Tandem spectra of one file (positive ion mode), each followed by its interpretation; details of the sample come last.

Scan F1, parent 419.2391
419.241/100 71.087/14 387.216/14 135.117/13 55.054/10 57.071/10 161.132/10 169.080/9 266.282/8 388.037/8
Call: Low-mass fragments fit 161.132 C12H17+, 135.117 C10H15+, 71.087 C5H11+, 55.054 C4H7+. No confident formula. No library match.

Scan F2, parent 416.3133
76.039/100[C2H6NO2+] 323.271/44[C24H35+ loss of C2H7NO3] 416.311/33[C26H42NO3+ precursor] 341.282/33[C24H37O+ loss of C2H5NO2] 213.162/27[C16H21+] 241.193/19[C18H25+ loss of C8H17NO3] 135.114/15 187.151/15 107.085/14[C8H11+] 231.209/14[C17H27+ loss of C9H15NO3]
Call: Tentatively Glycolithocholic acid, CC(CCC(=O)NCC(=O)O)C1CCC2C3CCC4CC(O)CCC4(C)C3CCC12C or a related isomer (C26H43NO4, [M+H-H2O]+).

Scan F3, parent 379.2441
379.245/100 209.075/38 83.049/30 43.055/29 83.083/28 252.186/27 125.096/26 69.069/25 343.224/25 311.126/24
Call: Mass differences fit 2 H2O to 343.224. Low-mass fragments fit 69.069 C5H9+, 43.055 C3H7+. No confident formula. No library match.

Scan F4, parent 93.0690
77.038/100[C6H5+ loss of CH4] 51.024/21[C4H3+ loss of C3H6] 91.054/20 78.046/14[C6H6+•] 42.985/13 48.960/12 53.002/9 62.983/7 93.066/5
Call: Ion formula probably C7H9+.

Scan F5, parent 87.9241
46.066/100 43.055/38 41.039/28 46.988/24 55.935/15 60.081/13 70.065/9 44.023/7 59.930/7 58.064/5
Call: No confident formula. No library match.

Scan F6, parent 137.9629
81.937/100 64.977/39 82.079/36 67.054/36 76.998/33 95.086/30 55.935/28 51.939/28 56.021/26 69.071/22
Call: No confident formula. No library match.

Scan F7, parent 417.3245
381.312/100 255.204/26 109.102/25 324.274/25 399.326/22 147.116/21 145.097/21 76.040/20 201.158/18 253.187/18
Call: Low-mass fragments fit 147.116 C11H15+, 109.102 C8H13+, 76.040 C2H6NO2+. No confident formula. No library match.

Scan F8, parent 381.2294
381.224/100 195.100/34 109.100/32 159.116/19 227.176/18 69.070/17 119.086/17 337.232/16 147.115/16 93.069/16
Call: Low-mass fragments fit 159.116 C12H15+, 119.086 C9H11+, 69.070 C5H9+. No confident formula. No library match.

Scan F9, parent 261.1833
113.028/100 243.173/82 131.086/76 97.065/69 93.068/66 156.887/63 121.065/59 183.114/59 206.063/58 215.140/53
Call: Mass differences fit H2O to 243.173, C2H6O to 215.140. Low-mass fragments fit 97.065 C6H9O+. No confident formula. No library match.

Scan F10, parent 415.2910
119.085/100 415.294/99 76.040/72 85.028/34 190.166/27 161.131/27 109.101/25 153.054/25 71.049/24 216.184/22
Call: Low-mass fragments fit 109.101 C8H13+, 85.028 C4H5O2+, 76.040 C2H6NO2+. No confident formula. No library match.

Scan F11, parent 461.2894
269.188/100[C19H25O+ loss of C8H16O5] 251.178/15[C19H23+] 282.278/14 461.283/14 264.268/13 270.197/7 56.050/5 119.085/5[C9H11+] 143.083/5 287.198/4[C19H27O2+ loss of C8H14O4]
Call: Ion formula probably C27H41O6+. Class: Steroids and steroid derivatives.

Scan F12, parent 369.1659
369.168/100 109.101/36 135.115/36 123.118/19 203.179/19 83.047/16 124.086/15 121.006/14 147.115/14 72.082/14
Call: Low-mass fragments fit 123.118 C9H15+, 109.101 C8H13+, 72.082 C4H10N+. No confident formula. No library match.

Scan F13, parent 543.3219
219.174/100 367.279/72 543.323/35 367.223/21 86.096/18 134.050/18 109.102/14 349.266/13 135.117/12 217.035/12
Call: Low-mass fragments fit 135.117 C10H15+, 109.102 C8H13+, 86.096 C5H12N+. No confident formula. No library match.

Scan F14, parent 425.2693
425.268/100[C27H37O4+ precursor] 251.177/73 407.258/68[C27H35O3+ loss of H2O] 355.261/58[C24H35O2+ loss of C3H2O2] 99.044/46[C5H7O2+] 109.101/44[C8H13+] 165.088/39 81.069/37[C6H9+] 133.102/35[C10H13+] 361.247/22
Call: Ion formula probably C27H37O4+.

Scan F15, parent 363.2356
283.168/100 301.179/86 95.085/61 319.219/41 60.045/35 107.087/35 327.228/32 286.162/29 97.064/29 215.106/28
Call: Low-mass fragments fit 60.045 C2H6NO+. No confident formula. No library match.

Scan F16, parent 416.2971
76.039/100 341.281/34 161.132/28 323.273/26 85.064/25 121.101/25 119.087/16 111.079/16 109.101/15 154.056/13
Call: Low-mass fragments fit 161.132 C12H17+, 121.101 C9H13+, 119.087 C9H11+, 109.101 C8H13+, 76.039 C2H6NO2+. No confident formula. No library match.

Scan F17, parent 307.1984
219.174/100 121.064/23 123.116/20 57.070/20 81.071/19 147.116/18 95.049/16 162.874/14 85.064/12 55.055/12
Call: Ion formula probably C12H27N4O5+. This spectrum alone may not be enough to confirm it.

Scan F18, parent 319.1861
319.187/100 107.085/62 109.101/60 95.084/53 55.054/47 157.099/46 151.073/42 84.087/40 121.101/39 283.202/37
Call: Low-mass fragments fit 121.101 C9H13+, 109.101 C8H13+, 107.085 C8H11+, 55.054 C4H7+. No confident formula. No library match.

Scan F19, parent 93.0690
77.039/100[C6H5+ loss of CH4] 51.023/40[C4H3+ loss of C3H6] 65.038/35[C5H5+ loss of C2H4] 91.054/15 62.982/13 64.937/11 53.038/10[C4H5+ loss of C3H4] 78.045/7 41.039/5[C3H5+ loss of C4H4] 48.959/4
Call: Ion formula probably C7H9+.

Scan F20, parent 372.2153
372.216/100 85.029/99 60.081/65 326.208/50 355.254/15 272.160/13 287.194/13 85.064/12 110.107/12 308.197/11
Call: Mass differences fit CH2O2 to 326.208, CH2O2 + H2O to 308.197. Low-mass fragments fit 85.029 C4H5O2+, 60.081 C3H10N+. Commonly read as 85.029 (the acylcarnitine marker), though other structures fit. Tentative formulas, best first: C17H30N3O6+ 0.10. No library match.

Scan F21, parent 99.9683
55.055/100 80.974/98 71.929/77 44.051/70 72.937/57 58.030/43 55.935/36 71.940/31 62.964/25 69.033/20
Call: No confident formula. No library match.

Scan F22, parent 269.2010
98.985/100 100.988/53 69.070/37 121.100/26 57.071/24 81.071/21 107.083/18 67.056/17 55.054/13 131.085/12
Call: Low-mass fragments fit 131.085 C10H11+, 81.071 C6H9+, 69.070 C5H9+, 57.071 C4H9+, 55.054 C4H7+. No confident formula. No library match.

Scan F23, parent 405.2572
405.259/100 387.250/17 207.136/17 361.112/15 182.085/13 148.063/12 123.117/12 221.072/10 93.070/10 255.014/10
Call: Low-mass fragments fit 123.117 C9H15+, 93.070 C7H9+. No confident formula. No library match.

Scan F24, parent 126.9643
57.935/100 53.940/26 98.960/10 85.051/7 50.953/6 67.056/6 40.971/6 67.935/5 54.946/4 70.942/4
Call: Likely inorganic or metal-containing ion.

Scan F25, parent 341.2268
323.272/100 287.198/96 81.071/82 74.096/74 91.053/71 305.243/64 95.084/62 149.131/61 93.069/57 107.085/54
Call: Low-mass fragments fit 107.085 C8H11+, 81.071 C6H9+, 74.096 C4H12N+. No confident formula. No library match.

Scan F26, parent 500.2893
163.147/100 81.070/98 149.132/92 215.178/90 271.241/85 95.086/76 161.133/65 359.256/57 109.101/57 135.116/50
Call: Low-mass fragments fit 161.133 C12H17+, 149.132 C11H17+, 135.116 C10H15+, 109.101 C8H13+, 95.086 C7H11+, 81.070 C6H9+. No confident formula. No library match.

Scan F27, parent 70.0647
70.065/100[C4H8N+ precursor] 42.035/28[C2H4N+ loss of C2H4] 43.054/12[C3H7+ loss of HCN] 53.939/11 43.043/2 53.953/2 42.062/1
Call: Ion formula probably C4H8N+.

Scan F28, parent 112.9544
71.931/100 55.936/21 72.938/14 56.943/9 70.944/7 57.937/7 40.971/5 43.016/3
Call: Likely inorganic or metal-containing ion.

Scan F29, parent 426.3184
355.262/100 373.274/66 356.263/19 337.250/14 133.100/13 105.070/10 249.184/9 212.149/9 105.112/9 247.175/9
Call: Low-mass fragments fit 105.070 C8H9+. Tentative formulas, best first: C24H44NO5+ 0.21. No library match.

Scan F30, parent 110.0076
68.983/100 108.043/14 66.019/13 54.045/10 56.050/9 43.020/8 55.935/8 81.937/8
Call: Likely inorganic or metal-containing ion.

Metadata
Sample origin: Homo sapiens
MS platform: 6545 Q-TOF LC/MS
Data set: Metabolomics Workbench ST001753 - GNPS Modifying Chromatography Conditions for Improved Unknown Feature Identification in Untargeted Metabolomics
Keywords: GNPS
